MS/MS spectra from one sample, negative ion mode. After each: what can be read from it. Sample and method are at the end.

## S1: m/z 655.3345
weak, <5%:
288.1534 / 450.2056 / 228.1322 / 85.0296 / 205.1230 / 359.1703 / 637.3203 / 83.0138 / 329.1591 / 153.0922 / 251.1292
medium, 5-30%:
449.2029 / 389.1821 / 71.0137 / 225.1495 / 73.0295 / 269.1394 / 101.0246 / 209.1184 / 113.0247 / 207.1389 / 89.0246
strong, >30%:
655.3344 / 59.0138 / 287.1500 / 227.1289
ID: Likely formula C33H52O13 ([M-H]-, ion C33H51O13-). Estimated probability 0.71. Collision energy 27.5.
Assigned peaks: 59.0138 C2H3O2- | 71.0137 C3H3O2- | 73.0295 C3H5O2- | 89.0246 C3H5O3- | 101.0246 C4H5O3- | 113.0247 C5H5O3- | 207.1389 C13H19O2- | 209.1184 C12H17O3- | 225.1495 C13H21O3- | 227.1289 C12H19O4- | 269.1394 C14H21O5- | 287.1500 C14H23O6- | 389.1821 C18H29O9- | 449.2029 C20H33O11- | 655.3344 precursor

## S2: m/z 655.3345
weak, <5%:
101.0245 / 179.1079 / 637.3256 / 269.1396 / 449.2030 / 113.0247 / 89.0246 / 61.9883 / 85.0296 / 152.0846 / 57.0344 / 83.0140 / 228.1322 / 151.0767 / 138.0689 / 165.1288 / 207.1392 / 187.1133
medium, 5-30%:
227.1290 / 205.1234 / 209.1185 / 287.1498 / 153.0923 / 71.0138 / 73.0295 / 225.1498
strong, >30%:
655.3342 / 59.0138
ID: Best ion formula, uncertain: C33H51O13-. Estimated probability 0.81. Collision energy 27.5.
Assigned peaks: 59.0138 C2H3O2- | 71.0138 C3H3O2- | 73.0295 C3H5O2- | 101.0245 C4H5O3- | 113.0247 C5H5O3- | 153.0923 C9H13O2- | 179.1079 C11H15O2- | 205.1234 C13H17O2- | 209.1185 C12H17O3- | 225.1498 C13H21O3- | 227.1290 C12H19O4- | 269.1396 C14H21O5- | 287.1498 C14H23O6- | 449.2030 C20H33O11- | 637.3256 C33H49O12- (loss of H2O) | 655.3342 precursor

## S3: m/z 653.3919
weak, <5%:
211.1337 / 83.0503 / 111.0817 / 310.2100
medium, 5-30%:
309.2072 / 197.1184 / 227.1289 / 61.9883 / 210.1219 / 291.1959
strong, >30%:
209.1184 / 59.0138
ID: Fragments with one fitting formula: 59.0138 C2H3O2-. Tentative formulas, best first: C36H53N4O7- (score 0.10, explains 94%). Collision energy 27.5.

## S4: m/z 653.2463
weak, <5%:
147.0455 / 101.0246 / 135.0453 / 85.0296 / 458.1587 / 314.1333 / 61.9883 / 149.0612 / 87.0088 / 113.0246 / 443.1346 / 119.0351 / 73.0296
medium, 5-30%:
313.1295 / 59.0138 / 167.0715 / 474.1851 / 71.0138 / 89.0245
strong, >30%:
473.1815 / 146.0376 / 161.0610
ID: Fragments with one fitting formula: 89.0245 C3H5O3-, 71.0138 C3H3O2-, 59.0138 C2H3O2-. Collision energy 27.5.

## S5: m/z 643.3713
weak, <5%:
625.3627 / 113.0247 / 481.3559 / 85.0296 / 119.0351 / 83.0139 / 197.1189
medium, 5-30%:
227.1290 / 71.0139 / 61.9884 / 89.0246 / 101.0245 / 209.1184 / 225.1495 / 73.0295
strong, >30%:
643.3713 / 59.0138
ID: Fragments with one fitting formula: 101.0245 C4H5O3-, 89.0246 C3H5O3-, 73.0295 C3H5O2-, 71.0139 C3H3O2-, 59.0138 C2H3O2-. Tentative formulas, best first: C34H51N4O8- (score 0.39, explains 98%); C32H56N2O9P- (score 0.10, explains 98%). Collision energy 27.5.

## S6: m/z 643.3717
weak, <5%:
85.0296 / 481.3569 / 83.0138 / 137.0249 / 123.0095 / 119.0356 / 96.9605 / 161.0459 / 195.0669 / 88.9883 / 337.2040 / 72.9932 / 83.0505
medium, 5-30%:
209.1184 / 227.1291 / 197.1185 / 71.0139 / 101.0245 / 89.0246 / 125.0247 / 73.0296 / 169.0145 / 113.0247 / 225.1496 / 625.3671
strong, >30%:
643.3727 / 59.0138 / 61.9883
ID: Fragments with one fitting formula: 125.0247 C6H5O3-, 113.0247 C5H5O3-, 101.0245 C4H5O3-, 89.0246 C3H5O3-, 85.0296 C4H5O2-, 73.0296 C3H5O2-, 71.0139 C3H3O2-, 59.0138 C2H3O2-. Collision energy 27.5.

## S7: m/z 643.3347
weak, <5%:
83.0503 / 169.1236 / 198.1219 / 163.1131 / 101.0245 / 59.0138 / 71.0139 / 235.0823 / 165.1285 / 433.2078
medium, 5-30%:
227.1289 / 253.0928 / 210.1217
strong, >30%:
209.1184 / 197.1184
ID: Likely formula C32H52O13 ([M-H]-, ion C32H51O13-). Estimated probability 0.72. Collision energy 27.5.
Assigned peaks: 83.0503 C5H7O- | 169.1236 C10H17O2- | 197.1184 C11H17O3- | 209.1184 C12H17O3- | 227.1289 C12H19O4- | 253.0928 C9H17O8-

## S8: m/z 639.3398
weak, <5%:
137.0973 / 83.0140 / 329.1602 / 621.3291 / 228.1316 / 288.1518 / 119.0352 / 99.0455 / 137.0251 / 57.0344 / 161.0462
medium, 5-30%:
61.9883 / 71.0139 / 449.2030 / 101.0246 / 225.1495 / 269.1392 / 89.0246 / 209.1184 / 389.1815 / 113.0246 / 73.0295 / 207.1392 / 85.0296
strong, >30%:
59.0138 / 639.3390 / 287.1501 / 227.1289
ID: Tentative formulas, best first: C33H51O12- (score 0.68, explains 92%). Assuming C33H51O12-: fragment formulas: 449.2030 C20H33O11-, 389.1815 C18H29O9-, 287.1501 C14H23O6-, 269.1392 C14H21O5-, 227.1289 C12H19O4-, 225.1495 C13H21O3-, 209.1184 C12H17O3-, 207.1392 C13H19O2-, 137.0973 C9H13O-, 113.0246 C5H5O3-, 101.0246 C4H5O3-, 89.0246 C3H5O3-, 85.0296 C4H5O2-, 73.0295 C3H5O2-, 71.0139 C3H3O2-, 59.0138 C2H3O2-. Collision energy 27.5.

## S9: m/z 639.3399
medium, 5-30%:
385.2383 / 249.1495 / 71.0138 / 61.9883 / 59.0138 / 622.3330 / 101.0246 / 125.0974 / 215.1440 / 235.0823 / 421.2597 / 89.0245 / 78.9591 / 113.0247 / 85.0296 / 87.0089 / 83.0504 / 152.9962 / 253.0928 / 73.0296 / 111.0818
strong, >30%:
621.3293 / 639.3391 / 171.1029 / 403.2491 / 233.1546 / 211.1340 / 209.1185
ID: Best ion formula, uncertain: C33H51O12-. Estimated probability 0.63. Collision energy 27.5.
Assigned peaks: 59.0138 C2H3O2- | 71.0138 C3H3O2- | 73.0296 C3H5O2- | 83.0504 C5H7O- | 85.0296 C4H5O2- | 87.0089 C3H3O3- | 89.0245 C3H5O3- | 101.0246 C4H5O3- | 111.0818 C7H11O- | 113.0247 C5H5O3- | 125.0974 C8H13O- | 171.1029 C9H15O3- | 209.1185 C12H17O3- | 211.1340 C12H19O3- | 215.1440 C15H19O- | 233.1546 C15H21O2- | 235.0823 C9H15O7- | 249.1495 C15H21O3- | 253.0928 C9H17O8- | 385.2383 C24H33O4- | 403.2491 C24H35O5- | 421.2597 C24H37O6- | 621.3293 C33H49O11- (loss of H2O) | 639.3391 precursor

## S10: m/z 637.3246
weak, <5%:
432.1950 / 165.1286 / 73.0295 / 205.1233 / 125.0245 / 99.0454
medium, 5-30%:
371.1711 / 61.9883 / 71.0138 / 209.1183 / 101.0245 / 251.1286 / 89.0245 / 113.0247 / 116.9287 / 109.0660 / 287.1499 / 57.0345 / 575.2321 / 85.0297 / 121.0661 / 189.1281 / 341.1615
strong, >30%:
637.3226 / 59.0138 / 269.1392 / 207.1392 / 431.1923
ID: Fragments with one fitting formula: 165.1286 C11H17O-, 125.0245 C6H5O3-, 121.0661 C8H9O-, 113.0247 C5H5O3-, 109.0660 C7H9O-, 101.0245 C4H5O3-, 89.0245 C3H5O3-, 85.0297 C4H5O2-, 73.0295 C3H5O2-, 71.0138 C3H3O2-, 59.0138 C2H3O2-, 57.0345 C3H5O-. Tentative formulas, best first: C30H53O12S- (score 0.25, explains 88%). Collision energy 27.5.

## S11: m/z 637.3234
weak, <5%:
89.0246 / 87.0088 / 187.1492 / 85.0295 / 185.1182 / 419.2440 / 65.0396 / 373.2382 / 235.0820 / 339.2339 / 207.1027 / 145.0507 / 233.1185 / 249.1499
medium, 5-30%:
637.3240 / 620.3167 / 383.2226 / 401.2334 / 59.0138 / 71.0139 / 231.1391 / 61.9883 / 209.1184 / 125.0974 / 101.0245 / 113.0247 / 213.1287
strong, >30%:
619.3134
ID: Best ion formula, uncertain: C33H49O12-. Estimated probability 0.56. Collision energy 27.5.
Assigned peaks: 59.0138 C2H3O2- | 71.0139 C3H3O2- | 85.0295 C4H5O2- | 87.0088 C3H3O3- | 89.0246 C3H5O3- | 101.0245 C4H5O3- | 113.0247 C5H5O3- | 125.0974 C8H13O- | 187.1492 C14H19- | 209.1184 C12H17O3- | 213.1287 C15H17O- | 231.1391 C15H19O2- | 383.2226 C24H31O4- | 401.2334 C24H33O5- | 619.3134 C33H47O11- (loss of H2O) | 637.3240 precursor

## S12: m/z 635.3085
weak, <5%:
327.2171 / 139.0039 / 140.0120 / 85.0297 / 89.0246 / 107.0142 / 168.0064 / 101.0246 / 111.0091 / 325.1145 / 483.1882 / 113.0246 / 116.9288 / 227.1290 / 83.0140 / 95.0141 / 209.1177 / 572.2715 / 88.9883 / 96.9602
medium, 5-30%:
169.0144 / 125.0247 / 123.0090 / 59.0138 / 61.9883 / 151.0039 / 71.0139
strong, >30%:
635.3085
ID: Fragments with one fitting formula: 125.0247 C6H5O3-, 113.0246 C5H5O3-, 111.0091 C5H3O3-, 101.0246 C4H5O3-, 95.0141 C5H3O2-, 89.0246 C3H5O3-, 85.0297 C4H5O2-, 83.0140 C4H3O2-, 71.0139 C3H3O2-, 59.0138 C2H3O2-. Often a marker: 89.0246 (lactate); isomers are possible. Tentative formulas, best first: C33H47O12- (score 0.21, explains 93%). Collision energy 27.5.

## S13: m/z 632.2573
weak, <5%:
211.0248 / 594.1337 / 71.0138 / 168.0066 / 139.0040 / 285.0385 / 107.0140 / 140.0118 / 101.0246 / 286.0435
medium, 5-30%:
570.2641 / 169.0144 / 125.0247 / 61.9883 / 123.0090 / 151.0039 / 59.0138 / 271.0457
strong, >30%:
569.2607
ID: Fragments with one fitting formula: 125.0247 C6H5O3-, 59.0138 C2H3O2-. Collision energy 27.5.

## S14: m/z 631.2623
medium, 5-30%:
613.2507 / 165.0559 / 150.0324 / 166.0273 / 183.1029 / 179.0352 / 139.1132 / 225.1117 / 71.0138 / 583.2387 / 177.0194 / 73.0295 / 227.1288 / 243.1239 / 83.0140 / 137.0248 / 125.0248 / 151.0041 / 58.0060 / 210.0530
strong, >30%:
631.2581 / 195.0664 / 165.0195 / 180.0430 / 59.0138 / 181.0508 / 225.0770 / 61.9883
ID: Fragments with one fitting formula: 139.1132 C9H15O-, 125.0248 C6H5O3-, 83.0140 C4H3O2-, 73.0295 C3H5O2-, 71.0138 C3H3O2-, 59.0138 C2H3O2-. Tentative formulas, best first: C30H39N4O11- (score 0.12, explains 97%). Collision energy 27.5.

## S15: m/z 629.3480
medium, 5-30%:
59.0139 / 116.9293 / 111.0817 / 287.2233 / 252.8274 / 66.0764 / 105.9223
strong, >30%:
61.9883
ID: Fragments with one fitting formula: 111.0817 C7H11O-, 59.0139 C2H3O2-. Collision energy 27.5.

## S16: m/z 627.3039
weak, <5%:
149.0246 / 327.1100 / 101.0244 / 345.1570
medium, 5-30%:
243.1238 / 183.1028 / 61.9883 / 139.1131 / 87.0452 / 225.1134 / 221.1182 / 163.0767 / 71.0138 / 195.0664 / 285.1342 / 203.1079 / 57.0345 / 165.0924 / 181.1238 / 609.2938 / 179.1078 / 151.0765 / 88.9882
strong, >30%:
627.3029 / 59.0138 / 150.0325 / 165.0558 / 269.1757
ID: Precursor loses H2O to 609.2938. Fragments with one fitting formula: 165.0924 C10H13O2-, 139.1131 C9H15O-, 101.0244 C4H5O3-, 87.0452 C4H7O2-, 71.0138 C3H3O2-, 59.0138 C2H3O2-, 57.0345 C3H5O-. Tentative formulas, best first: C30H48N2O10P- (score 0.13, explains 100%). Collision energy 27.5.

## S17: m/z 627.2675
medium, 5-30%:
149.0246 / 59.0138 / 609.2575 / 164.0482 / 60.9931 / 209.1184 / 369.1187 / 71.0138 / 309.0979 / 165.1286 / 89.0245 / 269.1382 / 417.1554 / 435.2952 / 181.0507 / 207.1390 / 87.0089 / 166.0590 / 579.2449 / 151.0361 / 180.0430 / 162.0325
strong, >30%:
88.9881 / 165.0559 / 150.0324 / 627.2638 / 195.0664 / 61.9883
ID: Precursor loses H2O to 609.2575. Fragments with one fitting formula: 165.1286 C11H17O-, 89.0245 C3H5O3-, 87.0089 C3H3O3-, 71.0138 C3H3O2-, 59.0138 C2H3O2-. Tentative formulas, best first: C29H44N2O11P- (score 0.10, explains 97%). Collision energy 27.5.

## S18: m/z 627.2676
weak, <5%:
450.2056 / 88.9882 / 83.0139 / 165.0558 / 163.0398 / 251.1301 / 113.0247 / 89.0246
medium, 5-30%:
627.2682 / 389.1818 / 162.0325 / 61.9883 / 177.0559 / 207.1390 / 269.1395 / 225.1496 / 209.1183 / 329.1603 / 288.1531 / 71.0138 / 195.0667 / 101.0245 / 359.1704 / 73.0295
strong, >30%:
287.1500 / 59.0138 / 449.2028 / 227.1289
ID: Fragments with one fitting formula: 101.0245 C4H5O3-, 73.0295 C3H5O2-, 71.0138 C3H3O2-, 59.0138 C2H3O2-. Collision energy 27.5.

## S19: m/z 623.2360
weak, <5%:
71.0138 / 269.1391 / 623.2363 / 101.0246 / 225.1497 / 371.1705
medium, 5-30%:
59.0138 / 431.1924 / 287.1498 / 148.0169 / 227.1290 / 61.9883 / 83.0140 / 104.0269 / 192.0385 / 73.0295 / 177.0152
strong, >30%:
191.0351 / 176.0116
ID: Fragments with one fitting formula: 83.0140 C4H3O2-, 73.0295 C3H5O2-, 59.0138 C2H3O2-. Collision energy 27.5.

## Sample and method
Species named by the depositors: Quercus aliena var. acutiserrata
Mass spectrometer: Q Exactive
Dataset: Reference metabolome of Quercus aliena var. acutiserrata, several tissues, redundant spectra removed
